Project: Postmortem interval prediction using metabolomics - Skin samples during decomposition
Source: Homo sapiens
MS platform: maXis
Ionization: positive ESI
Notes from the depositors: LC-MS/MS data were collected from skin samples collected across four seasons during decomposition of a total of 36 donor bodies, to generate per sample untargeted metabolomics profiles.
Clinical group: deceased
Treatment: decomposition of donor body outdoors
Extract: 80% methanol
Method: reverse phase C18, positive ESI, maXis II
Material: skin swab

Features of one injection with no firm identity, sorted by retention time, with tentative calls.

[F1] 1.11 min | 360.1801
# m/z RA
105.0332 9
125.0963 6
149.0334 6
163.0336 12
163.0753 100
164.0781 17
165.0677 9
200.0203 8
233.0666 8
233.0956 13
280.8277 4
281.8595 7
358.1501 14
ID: Fragment formulas: 233.0956 C17H13O+, 163.0753 C10H11O2+, 125.0963 C8H13O+, 105.0332 C7H5O+. Best ion formula, uncertain: C20H26NO5+.

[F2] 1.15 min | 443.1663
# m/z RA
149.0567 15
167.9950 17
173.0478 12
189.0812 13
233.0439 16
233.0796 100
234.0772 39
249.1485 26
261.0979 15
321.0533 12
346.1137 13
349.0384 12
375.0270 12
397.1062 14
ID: The ion is C22H28NaO8+. This scan alone may not settle the call.

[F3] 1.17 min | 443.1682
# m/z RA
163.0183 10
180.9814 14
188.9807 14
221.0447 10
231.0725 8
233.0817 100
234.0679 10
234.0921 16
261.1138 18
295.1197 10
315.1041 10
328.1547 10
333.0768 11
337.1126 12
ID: The ion is C22H28NaO8+. This scan alone may not settle the call.

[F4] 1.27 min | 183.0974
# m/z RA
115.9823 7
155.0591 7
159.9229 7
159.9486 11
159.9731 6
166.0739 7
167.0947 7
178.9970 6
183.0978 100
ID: Best ion formula, uncertain: C6H11N6O+.

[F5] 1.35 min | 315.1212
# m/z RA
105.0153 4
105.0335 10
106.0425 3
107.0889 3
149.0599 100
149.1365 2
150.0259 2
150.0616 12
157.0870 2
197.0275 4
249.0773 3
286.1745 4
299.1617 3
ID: Peaks explained: 149.0599 C9H9O2+, 105.0335 C7H5O+. [M+H]+ of C18H18O5, probably Diethylene glycol dibenzoate, O=C(OCCOCCOC(=O)c1ccccc1)c1ccccc1.
Ranked candidates for C18H18O5 [M+H]+: Diethylene glycol dibenzoate, O=C(OCCOCCOC(=O)c1ccccc1)c1ccccc1, p=83% | other, p=17%

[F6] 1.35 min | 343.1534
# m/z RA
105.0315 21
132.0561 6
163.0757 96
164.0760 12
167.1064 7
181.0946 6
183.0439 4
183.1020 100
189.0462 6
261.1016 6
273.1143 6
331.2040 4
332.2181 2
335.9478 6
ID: Assigned ions: 273.1143 C16H17O4+, 183.1020 C10H15O3+, 167.1064 C10H15O2+, 163.0757 C10H11O2+. Tentatively Di(propylene glycol) dibenzoate, CC(COCC(C)OC(=O)c1ccccc1)OC(=O)c1ccccc1 or a related isomer (C20H22O5, [M+H]+).
Ranked candidates for C20H22O5 [M+H]+: Di(propylene glycol) dibenzoate, CC(COCC(C)OC(=O)c1ccccc1)OC(=O)c1ccccc1, p=30% | 2-(2-benzoyloxypropoxy)propyl benzoate, CC(COC(=O)c1ccccc1)OCC(C)OC(=O)c1ccccc1, p=20% | 3-(3-benzoyloxypropoxy)propyl benzoate, O=C(OCCCOCCCOC(=O)c1ccccc1)c1ccccc1, p=10% | 3-(2-benzoyloxypropoxy)propyl benzoate, CC(COCCCOC(=O)c1ccccc1)OC(=O)c1ccccc1, p=4% | other, p=36%

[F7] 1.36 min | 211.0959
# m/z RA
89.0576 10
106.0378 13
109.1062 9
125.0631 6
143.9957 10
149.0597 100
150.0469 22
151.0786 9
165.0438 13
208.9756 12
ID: Best ion formula, uncertain: C11H15O4+.
Ranked candidates for C11H14O4 [M+H]+: 2-(2-Hydroxyethoxy)ethyl benzoate, O=C(OCCOCCO)c1ccccc1, p=39% | other, p=61%

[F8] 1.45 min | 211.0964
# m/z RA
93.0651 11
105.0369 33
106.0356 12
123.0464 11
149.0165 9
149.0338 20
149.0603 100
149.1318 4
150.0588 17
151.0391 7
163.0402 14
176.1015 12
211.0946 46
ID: The ion is C11H15O4+. This scan alone may not settle the call.

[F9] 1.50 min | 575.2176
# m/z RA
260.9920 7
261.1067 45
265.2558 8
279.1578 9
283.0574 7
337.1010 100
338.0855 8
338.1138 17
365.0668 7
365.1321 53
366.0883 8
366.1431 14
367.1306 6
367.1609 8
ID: Best ion formula, uncertain: C31H36NaO9+. This scan alone may not settle the call. Some main peaks are unassigned, so the spectrum may be mixed.

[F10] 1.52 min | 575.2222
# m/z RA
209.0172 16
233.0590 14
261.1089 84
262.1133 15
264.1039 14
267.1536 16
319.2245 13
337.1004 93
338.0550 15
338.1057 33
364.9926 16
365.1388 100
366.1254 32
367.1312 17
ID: Ion C31H36NaO9+, likely [M+Na]+ of C31H36O9; structure open. This scan alone may not settle the call.

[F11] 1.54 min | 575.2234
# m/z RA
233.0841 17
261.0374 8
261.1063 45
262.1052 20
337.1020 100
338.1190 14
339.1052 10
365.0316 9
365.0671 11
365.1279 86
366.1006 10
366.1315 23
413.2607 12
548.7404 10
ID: Best ion formula, uncertain: C31H36NaO9+. This scan alone may not settle the call. Some main peaks are unassigned, so the spectrum may be mixed.

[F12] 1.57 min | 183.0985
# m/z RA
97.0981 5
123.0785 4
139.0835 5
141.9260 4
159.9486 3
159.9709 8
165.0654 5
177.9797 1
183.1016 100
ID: Likely inorganic or metal-containing ion. This scan alone may not settle the call.

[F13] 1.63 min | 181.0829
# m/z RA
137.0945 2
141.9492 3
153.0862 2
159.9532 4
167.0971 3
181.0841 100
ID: Best ion formula, uncertain: C8H14NaO3+. This ion alone may not settle the call.

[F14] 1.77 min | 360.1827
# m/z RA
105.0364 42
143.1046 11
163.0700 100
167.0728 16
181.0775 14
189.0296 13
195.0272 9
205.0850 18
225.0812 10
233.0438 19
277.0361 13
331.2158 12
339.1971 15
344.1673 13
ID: The ion is C20H26NO5+. This scan alone may not settle the call. Some main peaks are unassigned, so the spectrum may be mixed.

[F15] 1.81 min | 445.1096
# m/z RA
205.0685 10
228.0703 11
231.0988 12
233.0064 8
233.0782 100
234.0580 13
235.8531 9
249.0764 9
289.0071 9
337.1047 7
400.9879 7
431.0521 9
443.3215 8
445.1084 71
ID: Tentatively Oc1ccc(C2Oc3cc(OC4OCC(O)C(O)C4O)cc(O)c3CC2O)cc1O or a related isomer (C20H22O10, [M+Na]+). This ion alone may not settle the call.

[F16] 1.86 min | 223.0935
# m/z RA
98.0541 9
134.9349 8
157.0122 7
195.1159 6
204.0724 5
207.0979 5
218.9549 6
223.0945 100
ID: Best ion formula, uncertain: C12H15O4+. This scan alone may not settle the call.

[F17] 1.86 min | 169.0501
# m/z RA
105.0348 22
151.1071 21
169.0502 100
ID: Best ion formula, uncertain: C8H9O4+. This scan alone may not settle the call.
Ranked candidates for C8H8O4 [M+H]+: 5-ethyl-5-methylcyclopentane-1,2,3,4-tetrone, CCC1(C)C(=O)C(=O)C(=O)C1=O, p=16% | 3-acetyl-5-ethylidene-4-hydroxyfuran-2-one, CC=C1OC(=O)C(C(C)=O)=C1O, p=4% | other, p=80%

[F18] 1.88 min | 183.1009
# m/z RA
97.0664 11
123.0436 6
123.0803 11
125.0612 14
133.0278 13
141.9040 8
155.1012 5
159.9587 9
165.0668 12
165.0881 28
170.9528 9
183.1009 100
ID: Fragment formulas: 125.0612 C7H9O2+, 123.0803 C8H11O+. Best ion formula, uncertain: C10H15O3+.

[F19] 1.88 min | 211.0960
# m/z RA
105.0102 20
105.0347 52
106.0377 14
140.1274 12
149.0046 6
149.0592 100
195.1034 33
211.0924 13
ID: Fragment formulas: 149.0592 C9H9O2+, 105.0347 C7H5O+. [M+H]+ of C11H14O4; best candidate, uncertain: 2-(2-Hydroxyethoxy)ethyl benzoate, O=C(OCCOCCO)c1ccccc1.
Ranked candidates for C11H14O4 [M+H]+: 2-(2-Hydroxyethoxy)ethyl benzoate, O=C(OCCOCCO)c1ccccc1, p=53% | other, p=47%

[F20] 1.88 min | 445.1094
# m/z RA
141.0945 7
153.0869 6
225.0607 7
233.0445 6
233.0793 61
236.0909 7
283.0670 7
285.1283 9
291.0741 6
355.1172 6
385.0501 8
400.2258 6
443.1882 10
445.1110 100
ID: Tentatively Oc1ccc(C2Oc3cc(OC4OCC(O)C(O)C4O)cc(O)c3CC2O)cc1O or a related isomer (C20H22O10, [M+Na]+). This ion alone may not settle the call.

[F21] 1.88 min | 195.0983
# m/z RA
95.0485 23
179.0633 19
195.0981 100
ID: Best ion formula, uncertain: C9H16NaO3+. This scan alone may not settle the call.

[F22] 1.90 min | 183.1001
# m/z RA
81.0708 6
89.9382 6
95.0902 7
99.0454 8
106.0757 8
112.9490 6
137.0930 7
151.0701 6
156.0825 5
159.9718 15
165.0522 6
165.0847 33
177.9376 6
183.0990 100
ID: Unassigned.

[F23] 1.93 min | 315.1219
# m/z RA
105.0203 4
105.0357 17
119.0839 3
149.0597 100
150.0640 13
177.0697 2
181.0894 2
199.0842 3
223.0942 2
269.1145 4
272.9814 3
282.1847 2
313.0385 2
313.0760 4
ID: [M+H]+ of C18H18O5, probably Diethylene glycol dibenzoate, O=C(OCCOCCOC(=O)c1ccccc1)c1ccccc1. This scan alone may not settle the call.
Ranked candidates for C18H18O5 [M+H]+: Diethylene glycol dibenzoate, O=C(OCCOCCOC(=O)c1ccccc1)c1ccccc1, p=87% | other, p=13%

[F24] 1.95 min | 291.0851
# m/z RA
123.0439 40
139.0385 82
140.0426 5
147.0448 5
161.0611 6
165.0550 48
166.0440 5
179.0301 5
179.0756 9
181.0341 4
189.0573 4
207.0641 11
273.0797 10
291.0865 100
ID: Main product ions: 165.0550 C9H9O3+, 139.0385 C7H7O3+, 123.0439 C7H7O2+. [M+H]+ of C15H14O6, probably epicatechin, Oc1cc(O)c2c(c1)OC(c1ccc(O)c(O)c1)C(O)C2. Class: Flavonoids.
Ranked candidates for C15H14O6 [M+H]+: epicatechin, Oc1cc(O)c2c(c1)OC(c1ccc(O)c(O)c1)C(O)C2, p=80% | other, p=20%

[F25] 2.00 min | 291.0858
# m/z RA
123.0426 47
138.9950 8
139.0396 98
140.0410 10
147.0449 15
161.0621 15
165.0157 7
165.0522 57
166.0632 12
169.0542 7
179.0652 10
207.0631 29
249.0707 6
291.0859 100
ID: Tentatively epicatechin, Oc1cc(O)c2c(c1)OC(c1ccc(O)c(O)c1)C(O)C2 or a related isomer (C15H14O6, [M+H]+). Class: Flavonoids. This scan alone may not settle the call.
Ranked candidates for C15H14O6 [M+H]+: epicatechin, Oc1cc(O)c2c(c1)OC(c1ccc(O)c(O)c1)C(O)C2, p=39% | 2-(2,3-dihydroxyphenyl)-3,4-dihydro-2H-chromene-3,5,7-triol, Oc1cc(O)c2c(c1)OC(c1cccc(O)c1O)C(O)C2, p=7% | O=C1C=CC(C2Oc3cc(O)cc(O)c3CC2O)CC1=O, p=5% | Oc1cc(C2Oc3cccc(O)c3CC2O)cc(O)c1O, p=3% | other, p=46%

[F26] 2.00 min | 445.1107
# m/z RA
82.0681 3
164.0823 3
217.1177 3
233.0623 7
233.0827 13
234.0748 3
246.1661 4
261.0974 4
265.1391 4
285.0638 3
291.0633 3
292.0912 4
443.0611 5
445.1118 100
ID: Tentatively Oc1ccc(C2Oc3cc(OC4OCC(O)C(O)C4O)cc(O)c3CC2O)cc1O or a related isomer (C20H22O10, [M+Na]+). This ion alone may not settle the call.

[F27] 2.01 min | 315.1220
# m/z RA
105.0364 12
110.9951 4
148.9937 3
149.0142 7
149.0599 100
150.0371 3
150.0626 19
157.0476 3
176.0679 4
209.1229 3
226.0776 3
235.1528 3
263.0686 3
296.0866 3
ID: [M+H]+ of C18H18O5, probably Diethylene glycol dibenzoate, O=C(OCCOCCOC(=O)c1ccccc1)c1ccccc1. This scan alone may not settle the call.
Ranked candidates for C18H18O5 [M+H]+: Diethylene glycol dibenzoate, O=C(OCCOCCOC(=O)c1ccccc1)c1ccccc1, p=71% | other, p=29%

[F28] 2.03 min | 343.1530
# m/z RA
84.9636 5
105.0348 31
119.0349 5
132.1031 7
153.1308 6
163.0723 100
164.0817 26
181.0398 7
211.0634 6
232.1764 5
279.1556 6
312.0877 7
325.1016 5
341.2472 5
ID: The ion is C20H23O5+. This scan alone may not settle the call. Some main peaks are unassigned, so the spectrum may be mixed.

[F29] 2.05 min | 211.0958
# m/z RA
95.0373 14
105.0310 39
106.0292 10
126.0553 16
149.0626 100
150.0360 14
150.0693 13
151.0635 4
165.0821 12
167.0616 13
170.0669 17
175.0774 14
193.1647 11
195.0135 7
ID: The ion is C11H15O4+. This scan alone may not settle the call. Some main peaks are unassigned, so the spectrum may be mixed.
